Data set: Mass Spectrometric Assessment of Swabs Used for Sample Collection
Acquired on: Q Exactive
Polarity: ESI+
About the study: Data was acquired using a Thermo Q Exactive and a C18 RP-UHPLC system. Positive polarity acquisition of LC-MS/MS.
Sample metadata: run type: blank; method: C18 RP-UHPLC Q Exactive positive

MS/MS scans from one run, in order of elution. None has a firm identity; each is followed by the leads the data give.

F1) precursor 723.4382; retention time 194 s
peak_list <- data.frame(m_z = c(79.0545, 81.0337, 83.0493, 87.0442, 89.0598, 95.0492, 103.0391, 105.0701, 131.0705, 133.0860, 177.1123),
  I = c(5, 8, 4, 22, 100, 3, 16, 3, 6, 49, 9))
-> Best ion formula, uncertain: C32H67O17+. This ion alone may not settle the call.
Peak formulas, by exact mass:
  131.0705 C6H11O3+
  103.0391 C4H7O3+
  89.0598 C4H9O2+
  87.0442 C4H7O2+
  83.0493 C5H7O+
  81.0337 C5H5O+
  79.0545 C6H7+

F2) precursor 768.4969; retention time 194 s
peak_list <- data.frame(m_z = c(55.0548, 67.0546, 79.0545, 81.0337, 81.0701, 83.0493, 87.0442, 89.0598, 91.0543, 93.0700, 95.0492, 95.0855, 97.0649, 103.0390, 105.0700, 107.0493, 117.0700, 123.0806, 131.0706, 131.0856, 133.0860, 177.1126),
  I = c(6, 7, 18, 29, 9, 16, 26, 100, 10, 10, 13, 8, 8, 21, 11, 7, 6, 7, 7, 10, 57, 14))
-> Best ion formula, uncertain: C34H74NO17+. Likely class: Organooxygen compounds. A better scan would help confirm this.
Peak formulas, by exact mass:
  131.0856 C10H11+
  131.0706 C6H11O3+
  123.0806 C8H11O+
  117.0700 C9H9+
  107.0493 C7H7O+
  105.0700 C8H9+
  103.0390 C4H7O3+
  97.0649 C6H9O+
  95.0855 C7H11+
  95.0492 C6H7O+
  93.0700 C7H9+
  91.0543 C7H7+
  89.0598 C4H9O2+
  87.0442 C4H7O2+
  83.0493 C5H7O+
  81.0701 C6H9+
  81.0337 C5H5O+
  79.0545 C6H7+
  67.0546 C5H7+
  55.0548 C4H7+
Candidates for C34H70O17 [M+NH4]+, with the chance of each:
  CCOCCOCCOCCOCCOCCOCCOCCOCCOCCOCCOCCOCCOCCOCCOCCOCCO (in silico) (10%)
  something else (90%)

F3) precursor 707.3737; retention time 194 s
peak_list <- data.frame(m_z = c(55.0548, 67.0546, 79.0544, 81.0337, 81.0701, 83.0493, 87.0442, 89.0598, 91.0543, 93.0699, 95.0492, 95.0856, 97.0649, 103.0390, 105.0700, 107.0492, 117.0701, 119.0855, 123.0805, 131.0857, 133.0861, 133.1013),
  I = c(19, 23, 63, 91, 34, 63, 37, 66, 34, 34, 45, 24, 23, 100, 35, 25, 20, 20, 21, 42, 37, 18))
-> Low-mass fragments fit 131.0857 C10H11+, 123.0805 C8H11O+, 119.0855 C9H11+, 117.0701 C9H9+, 107.0492 C7H7O+, 105.0700 C8H9+, 103.0390 C4H7O3+, 97.0649 C6H9O+, 95.0856 C7H11+, 95.0492 C6H7O+, 93.0699 C7H9+, 91.0543 C7H7+, 89.0598 C4H9O2+, 87.0442 C4H7O2+, 83.0493 C5H7O+, 81.0701 C6H9+, 81.0337 C5H5O+, 79.0544 C6H7+, 67.0546 C5H7+, 55.0548 C4H7+. Possible markers: 91.0543 (benzyl or tropylium), 89.0598 (polyethylene glycol unit). No confident formula. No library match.

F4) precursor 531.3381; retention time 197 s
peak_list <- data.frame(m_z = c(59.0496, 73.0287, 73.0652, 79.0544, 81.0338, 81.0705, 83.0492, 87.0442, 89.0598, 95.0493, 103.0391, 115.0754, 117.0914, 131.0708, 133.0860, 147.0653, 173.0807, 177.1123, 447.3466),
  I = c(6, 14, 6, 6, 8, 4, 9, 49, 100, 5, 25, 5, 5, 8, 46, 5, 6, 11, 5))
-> Likely formula C24H50O12 ([M+H]+, ion C24H51O12+). Likely class: Organooxygen compounds.
Peak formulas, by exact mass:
  173.0807 C8H13O4+
  147.0653 C6H11O4+
  131.0708 C6H11O3+
  117.0914 C6H13O2+
  115.0754 C6H11O2+
  103.0391 C4H7O3+
  95.0493 C6H7O+
  89.0598 C4H9O2+
  87.0442 C4H7O2+
  83.0492 C5H7O+
  81.0705 C6H9+
  81.0338 C5H5O+
  79.0544 C6H7+
  73.0652 C4H9O+
  73.0287 C3H5O2+
  59.0496 C3H7O+

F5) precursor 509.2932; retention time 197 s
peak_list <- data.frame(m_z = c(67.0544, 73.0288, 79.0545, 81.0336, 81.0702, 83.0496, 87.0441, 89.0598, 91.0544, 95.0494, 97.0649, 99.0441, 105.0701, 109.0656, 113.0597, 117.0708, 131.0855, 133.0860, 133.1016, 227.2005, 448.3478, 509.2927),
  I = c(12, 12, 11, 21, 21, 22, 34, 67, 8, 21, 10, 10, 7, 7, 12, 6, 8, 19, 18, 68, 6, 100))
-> Best ion formula, uncertain: C22H46NaO11+. This ion alone may not settle the call.
Peak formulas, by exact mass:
  509.2927 C22H46NaO11+ precursor
  227.2005 C14H27O2+
  131.0855 C10H11+
  117.0708 C9H9+
  113.0597 C6H9O2+
  109.0656 C7H9O+
  105.0701 C8H9+
  99.0441 C5H7O2+
  97.0649 C6H9O+
  95.0494 C6H7O+
  91.0544 C7H7+
  89.0598 C4H9O2+
  87.0441 C4H7O2+
  83.0496 C5H7O+
  81.0702 C6H9+
  81.0336 C5H5O+
  79.0545 C6H7+
  73.0288 C3H5O2+
  67.0544 C5H7+

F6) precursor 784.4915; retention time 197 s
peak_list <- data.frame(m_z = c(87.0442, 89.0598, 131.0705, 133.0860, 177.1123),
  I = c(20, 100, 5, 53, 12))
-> [M+NH4]+ of C34H70O18, probably HO-PEG17-OH, OCCOCCOCCOCCOCCOCCOCCOCCOCCOCCOCCOCCOCCOCCOCCOCCOCCO.
Peak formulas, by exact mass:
  131.0705 C6H11O3+
  89.0598 C4H9O2+
  87.0442 C4H7O2+
Candidates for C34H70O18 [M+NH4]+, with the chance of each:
  HO-PEG17-OH, OCCOCCOCCOCCOCCOCCOCCOCCOCCOCCOCCOCCOCCOCCOCCOCCOCCO (87%)
  something else (13%)

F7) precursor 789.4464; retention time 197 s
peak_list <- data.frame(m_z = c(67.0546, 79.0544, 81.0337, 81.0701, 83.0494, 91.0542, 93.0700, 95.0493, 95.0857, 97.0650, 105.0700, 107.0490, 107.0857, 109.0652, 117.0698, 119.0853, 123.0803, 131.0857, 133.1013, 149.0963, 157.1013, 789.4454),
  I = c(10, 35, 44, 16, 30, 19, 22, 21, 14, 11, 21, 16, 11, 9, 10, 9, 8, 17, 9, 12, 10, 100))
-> [M+Na]+ of C34H70O18, probably HO-PEG17-OH, OCCOCCOCCOCCOCCOCCOCCOCCOCCOCCOCCOCCOCCOCCOCCOCCOCCO. Likely class: Organooxygen compounds. This ion alone may not settle the call.
Peak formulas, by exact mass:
  789.4454 C34H70NaO18+ precursor
  157.1013 C12H13+
  149.0963 C10H13O+
  131.0857 C10H11+
  123.0803 C8H11O+
  119.0853 C9H11+
  117.0698 C9H9+
  109.0652 C7H9O+
  107.0857 C8H11+
  107.0490 C7H7O+
  105.0700 C8H9+
  97.0650 C6H9O+
  95.0857 C7H11+
  95.0493 C6H7O+
  93.0700 C7H9+
  91.0542 C7H7+
  83.0494 C5H7O+
  81.0701 C6H9+
  81.0337 C5H5O+
  79.0544 C6H7+
  67.0546 C5H7+

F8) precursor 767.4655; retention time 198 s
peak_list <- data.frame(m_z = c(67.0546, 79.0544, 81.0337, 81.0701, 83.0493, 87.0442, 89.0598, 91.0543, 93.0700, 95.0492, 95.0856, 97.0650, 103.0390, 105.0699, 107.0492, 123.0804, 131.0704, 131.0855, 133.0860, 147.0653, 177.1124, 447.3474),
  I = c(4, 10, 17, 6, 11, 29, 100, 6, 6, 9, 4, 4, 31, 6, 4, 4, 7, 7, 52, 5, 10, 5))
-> [M+H]+ of C34H70O18, probably HO-PEG17-OH, OCCOCCOCCOCCOCCOCCOCCOCCOCCOCCOCCOCCOCCOCCOCCOCCOCCO. A better scan would help confirm this.
Peak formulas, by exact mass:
  147.0653 C6H11O4+
  131.0855 C10H11+
  131.0704 C6H11O3+
  107.0492 C7H7O+
  105.0699 C8H9+
  103.0390 C4H7O3+
  97.0650 C6H9O+
  95.0856 C7H11+
  95.0492 C6H7O+
  93.0700 C7H9+
  91.0543 C7H7+
  89.0598 C4H9O2+
  87.0442 C4H7O2+
  83.0493 C5H7O+
  81.0701 C6H9+
  81.0337 C5H5O+
  79.0544 C6H7+
  67.0546 C5H7+
Candidates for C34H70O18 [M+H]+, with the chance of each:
  HO-PEG17-OH, OCCOCCOCCOCCOCCOCCOCCOCCOCCOCCOCCOCCOCCOCCOCCOCCOCCO (71%)
  something else (29%)

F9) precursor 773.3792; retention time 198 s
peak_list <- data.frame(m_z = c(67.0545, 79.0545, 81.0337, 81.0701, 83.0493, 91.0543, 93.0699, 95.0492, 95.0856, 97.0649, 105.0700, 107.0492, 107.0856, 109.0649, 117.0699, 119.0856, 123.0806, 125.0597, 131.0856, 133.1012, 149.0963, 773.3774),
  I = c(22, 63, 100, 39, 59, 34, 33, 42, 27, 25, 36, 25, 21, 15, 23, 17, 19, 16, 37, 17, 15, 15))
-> Low-mass fragments fit 149.0963 C10H13O+, 131.0856 C10H11+, 125.0597 C7H9O2+, 123.0806 C8H11O+, 119.0856 C9H11+, 117.0699 C9H9+, 109.0649 C7H9O+, 107.0856 C8H11+, 107.0492 C7H7O+, 105.0700 C8H9+, 97.0649 C6H9O+, 95.0856 C7H11+, 95.0492 C6H7O+, 93.0699 C7H9+, 91.0543 C7H7+, 83.0493 C5H7O+, 81.0701 C6H9+, 81.0337 C5H5O+, 79.0545 C6H7+, 67.0545 C5H7+. Possible markers: 91.0543 (benzyl or tropylium). No confident formula. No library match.

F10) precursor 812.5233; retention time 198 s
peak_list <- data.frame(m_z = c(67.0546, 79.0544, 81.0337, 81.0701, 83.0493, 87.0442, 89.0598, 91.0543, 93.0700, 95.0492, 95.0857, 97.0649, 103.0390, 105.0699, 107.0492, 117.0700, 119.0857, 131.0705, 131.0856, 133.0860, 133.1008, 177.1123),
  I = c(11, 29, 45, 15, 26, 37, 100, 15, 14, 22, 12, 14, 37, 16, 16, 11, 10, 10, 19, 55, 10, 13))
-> Low-mass fragments fit 131.0856 C10H11+, 131.0705 C6H11O3+, 119.0857 C9H11+, 117.0700 C9H9+, 107.0492 C7H7O+, 105.0699 C8H9+, 103.0390 C4H7O3+, 97.0649 C6H9O+, 95.0857 C7H11+, 95.0492 C6H7O+, 93.0700 C7H9+, 91.0543 C7H7+, 89.0598 C4H9O2+, 87.0442 C4H7O2+, 83.0493 C5H7O+, 81.0701 C6H9+, 81.0337 C5H5O+, 79.0544 C6H7+, 67.0546 C5H7+. Possible markers: 91.0543 (benzyl or tropylium), 89.0598 (polyethylene glycol unit). No confident formula. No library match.

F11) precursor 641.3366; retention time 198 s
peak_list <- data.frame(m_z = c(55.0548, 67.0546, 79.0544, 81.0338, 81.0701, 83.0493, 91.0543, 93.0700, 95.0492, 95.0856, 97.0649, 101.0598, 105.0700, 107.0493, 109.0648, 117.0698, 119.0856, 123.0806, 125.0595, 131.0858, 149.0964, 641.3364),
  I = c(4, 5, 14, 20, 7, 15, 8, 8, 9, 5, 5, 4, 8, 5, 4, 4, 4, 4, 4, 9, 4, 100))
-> Likely formula C27H54O15 ([M+Na]+, ion C27H54NaO15+). This ion alone may not settle the call.
Peak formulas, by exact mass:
  641.3364 C27H54NaO15+ precursor
  149.0964 C10H13O+
  131.0858 C10H11+
  125.0595 C7H9O2+
  123.0806 C8H11O+
  119.0856 C9H11+
  117.0698 C9H9+
  109.0648 C7H9O+
  107.0493 C7H7O+
  105.0700 C8H9+
  101.0598 C5H9O2+
  97.0649 C6H9O+
  95.0856 C7H11+
  95.0492 C6H7O+
  93.0700 C7H9+
  91.0543 C7H7+
  83.0493 C5H7O+
  81.0701 C6H9+
  81.0338 C5H5O+
  79.0544 C6H7+
  67.0546 C5H7+
  55.0548 C4H7+

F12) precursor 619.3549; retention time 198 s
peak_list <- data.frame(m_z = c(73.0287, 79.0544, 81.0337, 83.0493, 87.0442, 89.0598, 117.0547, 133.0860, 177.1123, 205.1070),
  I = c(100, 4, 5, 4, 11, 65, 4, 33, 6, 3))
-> Best ion formula, uncertain: C27H55O15+. A better scan would help confirm this.
Peak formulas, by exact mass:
  89.0598 C4H9O2+
  87.0442 C4H7O2+
  83.0493 C5H7O+
  81.0337 C5H5O+
  73.0287 C3H5O2+

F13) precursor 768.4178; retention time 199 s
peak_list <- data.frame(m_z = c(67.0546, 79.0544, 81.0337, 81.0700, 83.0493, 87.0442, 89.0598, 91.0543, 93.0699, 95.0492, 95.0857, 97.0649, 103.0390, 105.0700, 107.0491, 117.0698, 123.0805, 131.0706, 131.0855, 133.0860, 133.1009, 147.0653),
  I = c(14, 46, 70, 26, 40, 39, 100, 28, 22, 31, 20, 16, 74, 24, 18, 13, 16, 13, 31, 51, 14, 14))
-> Low-mass fragments fit 131.0855 C10H11+, 131.0706 C6H11O3+, 123.0805 C8H11O+, 117.0698 C9H9+, 107.0491 C7H7O+, 105.0700 C8H9+, 103.0390 C4H7O3+, 97.0649 C6H9O+, 95.0857 C7H11+, 95.0492 C6H7O+, 93.0699 C7H9+, 91.0543 C7H7+, 89.0598 C4H9O2+, 87.0442 C4H7O2+, 83.0493 C5H7O+, 81.0700 C6H9+, 81.0337 C5H5O+, 79.0544 C6H7+, 67.0546 C5H7+. Possible markers: 91.0543 (benzyl or tropylium), 89.0598 (polyethylene glycol unit). No confident formula. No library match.

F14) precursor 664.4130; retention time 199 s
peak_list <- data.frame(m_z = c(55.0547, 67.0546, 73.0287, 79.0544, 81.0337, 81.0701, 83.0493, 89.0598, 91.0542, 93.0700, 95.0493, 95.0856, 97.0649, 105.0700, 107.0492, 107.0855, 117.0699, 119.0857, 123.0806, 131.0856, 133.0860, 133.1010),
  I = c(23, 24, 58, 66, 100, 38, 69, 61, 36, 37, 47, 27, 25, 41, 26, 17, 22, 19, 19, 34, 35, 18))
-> Low-mass fragments fit 131.0856 C10H11+, 123.0806 C8H11O+, 119.0857 C9H11+, 117.0699 C9H9+, 107.0855 C8H11+, 107.0492 C7H7O+, 105.0700 C8H9+, 97.0649 C6H9O+, 95.0856 C7H11+, 95.0493 C6H7O+, 93.0700 C7H9+, 91.0542 C7H7+, 89.0598 C4H9O2+, 83.0493 C5H7O+, 81.0701 C6H9+, 81.0337 C5H5O+, 79.0544 C6H7+, 73.0287 C3H5O2+, 67.0546 C5H7+, 55.0547 C4H7+. Possible markers: 91.0542 (benzyl or tropylium), 89.0598 (polyethylene glycol unit). No confident formula. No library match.

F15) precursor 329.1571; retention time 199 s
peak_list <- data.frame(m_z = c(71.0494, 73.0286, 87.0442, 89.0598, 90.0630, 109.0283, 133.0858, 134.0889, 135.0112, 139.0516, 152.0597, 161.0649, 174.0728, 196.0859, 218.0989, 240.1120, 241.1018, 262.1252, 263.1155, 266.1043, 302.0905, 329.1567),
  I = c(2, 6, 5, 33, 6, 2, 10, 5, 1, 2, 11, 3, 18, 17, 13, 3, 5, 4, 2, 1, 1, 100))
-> Low-mass fragments fit 89.0598 C4H9O2+, 87.0442 C4H7O2+, 73.0286 C3H5O2+, 71.0494 C4H7O+. Possible markers: 89.0598 (polyethylene glycol unit). No confident formula. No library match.

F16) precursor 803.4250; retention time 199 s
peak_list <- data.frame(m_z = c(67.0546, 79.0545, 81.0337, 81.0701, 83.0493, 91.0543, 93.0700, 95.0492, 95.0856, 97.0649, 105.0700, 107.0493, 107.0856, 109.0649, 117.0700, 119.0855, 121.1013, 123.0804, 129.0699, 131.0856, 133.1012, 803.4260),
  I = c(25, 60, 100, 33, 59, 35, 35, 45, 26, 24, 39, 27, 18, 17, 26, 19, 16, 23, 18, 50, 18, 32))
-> Low-mass fragments fit 131.0856 C10H11+, 129.0699 C10H9+, 123.0804 C8H11O+, 121.1013 C9H13+, 119.0855 C9H11+, 117.0700 C9H9+, 109.0649 C7H9O+, 107.0856 C8H11+, 107.0493 C7H7O+, 105.0700 C8H9+, 97.0649 C6H9O+, 95.0856 C7H11+, 95.0492 C6H7O+, 93.0700 C7H9+, 91.0543 C7H7+, 83.0493 C5H7O+, 81.0701 C6H9+, 81.0337 C5H5O+, 79.0545 C6H7+, 67.0546 C5H7+. Possible markers: 91.0543 (benzyl or tropylium). No confident formula. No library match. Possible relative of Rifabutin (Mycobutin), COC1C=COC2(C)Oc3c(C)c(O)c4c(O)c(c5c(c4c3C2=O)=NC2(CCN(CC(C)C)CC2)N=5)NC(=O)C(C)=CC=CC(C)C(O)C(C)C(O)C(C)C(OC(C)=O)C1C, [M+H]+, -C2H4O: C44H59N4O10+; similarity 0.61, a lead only.

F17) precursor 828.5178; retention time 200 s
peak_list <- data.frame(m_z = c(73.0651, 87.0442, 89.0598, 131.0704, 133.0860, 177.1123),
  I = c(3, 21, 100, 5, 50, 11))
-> [M+NH4]+ of C36H74O19, probably OCCOCCOCCOCCOCCOCCOCCOCCOCCOCCOCCOCCOCCOCCOCCOCCOCCOCCO. Likely class: Organooxygen compounds.
Peak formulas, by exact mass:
  131.0704 C6H11O3+
  89.0598 C4H9O2+
  87.0442 C4H7O2+
Candidates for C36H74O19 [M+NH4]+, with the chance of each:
  OCCOCCOCCOCCOCCOCCOCCOCCOCCOCCOCCOCCOCCOCCOCCOCCOCCOCCO (70%)
  something else (30%)

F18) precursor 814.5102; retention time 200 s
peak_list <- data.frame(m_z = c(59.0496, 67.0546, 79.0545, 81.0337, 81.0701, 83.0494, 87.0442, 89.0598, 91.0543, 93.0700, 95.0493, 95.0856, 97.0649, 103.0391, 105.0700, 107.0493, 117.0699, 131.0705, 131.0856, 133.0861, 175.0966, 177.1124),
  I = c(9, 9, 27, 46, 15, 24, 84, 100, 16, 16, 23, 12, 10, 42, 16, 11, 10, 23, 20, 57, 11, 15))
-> Low-mass fragments fit 131.0856 C10H11+, 131.0705 C6H11O3+, 117.0699 C9H9+, 107.0493 C7H7O+, 105.0700 C8H9+, 103.0391 C4H7O3+, 97.0649 C6H9O+, 95.0856 C7H11+, 95.0493 C6H7O+, 93.0700 C7H9+, 91.0543 C7H7+, 89.0598 C4H9O2+, 87.0442 C4H7O2+, 83.0494 C5H7O+, 81.0701 C6H9+, 81.0337 C5H5O+, 79.0545 C6H7+, 67.0546 C5H7+, 59.0496 C3H7O+. Possible markers: 91.0543 (benzyl or tropylium), 89.0598 (polyethylene glycol unit). No confident formula. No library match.

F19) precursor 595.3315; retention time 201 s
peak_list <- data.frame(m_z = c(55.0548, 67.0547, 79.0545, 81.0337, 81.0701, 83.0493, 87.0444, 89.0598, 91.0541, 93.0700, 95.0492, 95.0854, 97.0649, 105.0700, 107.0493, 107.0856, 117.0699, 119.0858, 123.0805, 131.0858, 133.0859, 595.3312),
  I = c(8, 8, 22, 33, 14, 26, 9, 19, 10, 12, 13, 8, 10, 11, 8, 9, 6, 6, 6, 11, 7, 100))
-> Tentative formulas, best first: C28H51O13+, score 0.79. If right, neutral C28H50O13, [M+H]+. Under C28H51O13+: peaks explained: 131.0858 C10H11+, 123.0805 C8H11O+, 119.0858 C9H11+, 117.0699 C9H9+, 107.0856 C8H11+, 107.0493 C7H7O+, 105.0700 C8H9+, 97.0649 C6H9O+, 95.0854 C7H11+, 95.0492 C6H7O+, 93.0700 C7H9+, 91.0541 C7H7+, 89.0598 C4H9O2+, 87.0444 C4H7O2+, 83.0493 C5H7O+, 81.0701 C6H9+, 81.0337 C5H5O+, 79.0545 C6H7+, 67.0547 C5H7+, 55.0548 C4H7+. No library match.

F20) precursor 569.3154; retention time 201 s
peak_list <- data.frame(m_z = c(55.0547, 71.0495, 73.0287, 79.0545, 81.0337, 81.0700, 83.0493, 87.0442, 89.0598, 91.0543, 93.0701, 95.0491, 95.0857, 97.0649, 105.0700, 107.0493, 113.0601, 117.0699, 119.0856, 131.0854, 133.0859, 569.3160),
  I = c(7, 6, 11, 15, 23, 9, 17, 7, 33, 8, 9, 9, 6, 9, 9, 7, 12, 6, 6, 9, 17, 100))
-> Tentatively dodecaethylene glycol, OCCOCCOCCOCCOCCOCCOCCOCCOCCOCCOCCOCCO (C24H50O13, [M+Na]+). This ion alone may not settle the call.
Peak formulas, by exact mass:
  569.3160 C24H50NaO13+ precursor
  131.0854 C10H11+
  119.0856 C9H11+
  117.0699 C9H9+
  113.0601 C6H9O2+
  107.0493 C7H7O+
  105.0700 C8H9+
  97.0649 C6H9O+
  95.0857 C7H11+
  95.0491 C6H7O+
  93.0701 C7H9+
  91.0543 C7H7+
  89.0598 C4H9O2+
  87.0442 C4H7O2+
  83.0493 C5H7O+
  81.0700 C6H9+
  81.0337 C5H5O+
  79.0545 C6H7+
  73.0287 C3H5O2+
  71.0495 C4H7O+
  55.0547 C4H7+

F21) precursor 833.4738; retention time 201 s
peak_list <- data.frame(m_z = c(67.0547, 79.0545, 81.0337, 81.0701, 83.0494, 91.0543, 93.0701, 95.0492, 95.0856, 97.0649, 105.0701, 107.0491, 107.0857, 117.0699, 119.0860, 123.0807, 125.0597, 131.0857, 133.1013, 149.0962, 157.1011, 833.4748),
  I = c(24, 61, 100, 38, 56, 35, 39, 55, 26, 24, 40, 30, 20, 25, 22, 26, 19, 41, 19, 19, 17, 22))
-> Tentatively OCCOCCOCCOCCOCCOCCOCCOCCOCCOCCOCCOCCOCCOCCOCCOCCOCCOCCO (C36H74O19, [M+Na]+). This ion alone may not settle the call.
Peak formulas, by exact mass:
  833.4748 C36H74NaO19+ precursor
  157.1011 C12H13+
  149.0962 C10H13O+
  131.0857 C10H11+
  125.0597 C7H9O2+
  123.0807 C8H11O+
  119.0860 C9H11+
  117.0699 C9H9+
  107.0857 C8H11+
  107.0491 C7H7O+
  105.0701 C8H9+
  97.0649 C6H9O+
  95.0856 C7H11+
  95.0492 C6H7O+
  93.0701 C7H9+
  91.0543 C7H7+
  83.0494 C5H7O+
  81.0701 C6H9+
  81.0337 C5H5O+
  79.0545 C6H7+
  67.0547 C5H7+

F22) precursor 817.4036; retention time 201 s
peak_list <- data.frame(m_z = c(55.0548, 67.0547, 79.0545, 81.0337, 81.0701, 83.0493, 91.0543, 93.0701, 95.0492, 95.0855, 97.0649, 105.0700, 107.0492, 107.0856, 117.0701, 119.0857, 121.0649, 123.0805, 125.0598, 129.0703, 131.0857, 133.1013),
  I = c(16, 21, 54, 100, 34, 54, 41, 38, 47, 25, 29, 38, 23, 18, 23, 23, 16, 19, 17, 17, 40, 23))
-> Low-mass fragments fit 131.0857 C10H11+, 129.0703 C10H9+, 125.0598 C7H9O2+, 123.0805 C8H11O+, 121.0649 C8H9O+, 119.0857 C9H11+, 117.0701 C9H9+, 107.0856 C8H11+, 107.0492 C7H7O+, 105.0700 C8H9+, 97.0649 C6H9O+, 95.0855 C7H11+, 95.0492 C6H7O+, 93.0701 C7H9+, 91.0543 C7H7+, 83.0493 C5H7O+, 81.0701 C6H9+, 81.0337 C5H5O+, 79.0545 C6H7+, 67.0547 C5H7+, 55.0548 C4H7+. Possible markers: 91.0543 (benzyl or tropylium). No confident formula. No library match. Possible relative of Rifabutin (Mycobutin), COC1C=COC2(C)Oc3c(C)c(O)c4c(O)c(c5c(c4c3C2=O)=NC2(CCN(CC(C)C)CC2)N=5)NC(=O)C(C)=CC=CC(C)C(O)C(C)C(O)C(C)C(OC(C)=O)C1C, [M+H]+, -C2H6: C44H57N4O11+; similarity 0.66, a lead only.
